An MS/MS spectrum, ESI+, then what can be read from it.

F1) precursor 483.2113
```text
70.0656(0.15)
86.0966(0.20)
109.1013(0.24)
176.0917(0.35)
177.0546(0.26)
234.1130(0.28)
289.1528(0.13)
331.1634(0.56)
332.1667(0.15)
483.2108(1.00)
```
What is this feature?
Ion formula probably C24H32N2NaO7+. Another ion of the same compound would help confirm this. Elutes at 2.6 min.
Peaks:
483.2108 C24H32N2NaO7+ precursor
331.1634 C16H24N2NaO4+
289.1528 C14H22N2NaO3+
234.1130 C13H16NO3+
177.0546 C10H9O3+
176.0917 C7H14NO4+
109.1013 C8H13+
86.0966 C5H12N+
70.0656 C4H8N+

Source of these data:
Species: Mus musculus
Mass spectrometer: Q Exactive
Method: C18 positive mode DDA Q Exactive
Material: feces
Project: Maternal Infant Mouse Antibiotics
Repository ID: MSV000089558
